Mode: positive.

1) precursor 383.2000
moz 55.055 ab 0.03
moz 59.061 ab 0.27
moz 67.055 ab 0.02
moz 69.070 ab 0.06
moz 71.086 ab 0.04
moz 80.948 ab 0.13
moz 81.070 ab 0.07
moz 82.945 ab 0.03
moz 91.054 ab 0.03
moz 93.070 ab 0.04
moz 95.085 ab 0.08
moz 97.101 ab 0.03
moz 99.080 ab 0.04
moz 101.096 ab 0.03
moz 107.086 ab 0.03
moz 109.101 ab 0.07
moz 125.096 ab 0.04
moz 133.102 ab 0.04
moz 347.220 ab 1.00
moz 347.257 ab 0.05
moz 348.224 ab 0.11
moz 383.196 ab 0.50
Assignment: Fragments with one fitting formula: 109.101 C8H13+, 95.085 C7H11+, 81.070 C6H9+, 69.070 C5H9+, 59.061 C2H7N2+. tR 4.6 min.

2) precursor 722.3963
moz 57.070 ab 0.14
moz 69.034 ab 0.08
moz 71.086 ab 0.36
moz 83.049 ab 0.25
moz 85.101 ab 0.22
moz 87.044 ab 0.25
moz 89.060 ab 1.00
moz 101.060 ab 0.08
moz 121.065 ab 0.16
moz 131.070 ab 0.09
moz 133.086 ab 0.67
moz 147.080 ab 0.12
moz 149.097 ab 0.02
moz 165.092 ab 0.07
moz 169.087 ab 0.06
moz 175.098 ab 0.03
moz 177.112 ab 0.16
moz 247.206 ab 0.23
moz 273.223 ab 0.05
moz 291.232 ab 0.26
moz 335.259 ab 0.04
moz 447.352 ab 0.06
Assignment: Likely formula C34H56O15 ([M+NH4]+, ion C34H60NO15+). Class: Carboxylic acids and derivatives. A better scan would help confirm this. Confidence 0.86. tR 4.7 min.
Annotated peaks: m/z 57.070 C4H9+; m/z 69.034 C4H5O+; m/z 71.086 C5H11+; m/z 83.049 C5H7O+; m/z 85.101 C6H13+; m/z 87.044 C4H7O2+; m/z 89.060 C4H9O2+; m/z 101.060 C5H9O2+; m/z 121.065 C8H9O+; m/z 131.070 C6H11O3+; m/z 133.086 C6H13O3+; m/z 147.080 C10H11O+; m/z 165.092 C10H13O2+; m/z 177.112 C8H17O4+; m/z 247.206 C17H27O+; m/z 273.223 C19H29O+; m/z 291.232 C19H31O2+; m/z 335.259 C21H35O3+

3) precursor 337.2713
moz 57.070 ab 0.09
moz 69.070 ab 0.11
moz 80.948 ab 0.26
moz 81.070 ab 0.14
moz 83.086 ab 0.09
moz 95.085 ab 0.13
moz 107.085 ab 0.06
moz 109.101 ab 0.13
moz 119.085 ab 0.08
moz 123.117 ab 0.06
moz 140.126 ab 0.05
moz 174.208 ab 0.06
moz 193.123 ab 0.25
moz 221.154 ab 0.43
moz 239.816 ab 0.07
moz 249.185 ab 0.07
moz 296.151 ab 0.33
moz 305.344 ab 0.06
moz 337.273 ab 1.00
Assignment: Tentatively the lipid MG O-18:4 (C21H36O3, [M+H]+). A better scan would help confirm this. Confidence 0.53. tR 5.1 min.
Annotated peaks: m/z 57.070 C4H9+; m/z 69.070 C5H9+; m/z 81.070 C6H9+; m/z 83.086 C6H11+; m/z 95.085 C7H11+; m/z 107.085 C8H11+; m/z 109.101 C8H13+; m/z 119.085 C9H11+; m/z 123.117 C9H15+; m/z 193.123 C12H17O2+ (C9H20O lost); m/z 221.154 C14H21O2+ (C7H16O lost); m/z 249.185 C16H25O2+ (C5H12O lost); m/z 337.273 C21H37O3+ (precursor)

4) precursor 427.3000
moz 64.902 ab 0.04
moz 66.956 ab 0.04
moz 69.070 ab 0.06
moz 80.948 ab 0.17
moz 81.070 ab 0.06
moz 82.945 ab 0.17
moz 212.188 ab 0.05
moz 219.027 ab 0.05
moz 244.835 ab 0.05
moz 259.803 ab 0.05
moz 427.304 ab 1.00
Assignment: Fragments with one fitting formula: 81.070 C6H9+, 69.070 C5H9+. tR 5.6 min.

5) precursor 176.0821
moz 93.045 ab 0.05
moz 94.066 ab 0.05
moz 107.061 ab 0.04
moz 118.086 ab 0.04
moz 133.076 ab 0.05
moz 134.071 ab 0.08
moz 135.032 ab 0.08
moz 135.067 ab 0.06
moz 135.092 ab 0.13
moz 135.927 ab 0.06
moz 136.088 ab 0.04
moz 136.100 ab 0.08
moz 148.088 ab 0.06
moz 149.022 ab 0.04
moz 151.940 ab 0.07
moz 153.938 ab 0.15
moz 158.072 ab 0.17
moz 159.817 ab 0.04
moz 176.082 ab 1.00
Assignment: Ion formula probably C9H10N3O+. tR 5.9 min.

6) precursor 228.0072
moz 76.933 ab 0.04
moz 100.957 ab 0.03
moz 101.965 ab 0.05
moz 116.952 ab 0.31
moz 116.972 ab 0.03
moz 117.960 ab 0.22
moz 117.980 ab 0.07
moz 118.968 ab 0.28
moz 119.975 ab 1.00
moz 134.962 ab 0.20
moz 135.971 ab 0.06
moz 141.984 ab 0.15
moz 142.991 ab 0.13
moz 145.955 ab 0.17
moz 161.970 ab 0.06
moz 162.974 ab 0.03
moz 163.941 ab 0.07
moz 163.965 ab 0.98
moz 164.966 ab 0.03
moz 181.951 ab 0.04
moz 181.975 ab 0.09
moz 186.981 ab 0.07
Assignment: Reads as inorganic or metal-containing ion. Confidence 0.80. tR 8.3 min.

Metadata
Source given for the study: environmental samples
Acquired on: Q Exactive
Study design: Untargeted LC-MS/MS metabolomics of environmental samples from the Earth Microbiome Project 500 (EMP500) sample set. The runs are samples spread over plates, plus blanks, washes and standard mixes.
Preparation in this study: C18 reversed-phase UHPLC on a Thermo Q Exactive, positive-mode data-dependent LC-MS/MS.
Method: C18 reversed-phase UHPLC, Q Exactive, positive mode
Dataset: EMP 500 Metabolomics
Tags: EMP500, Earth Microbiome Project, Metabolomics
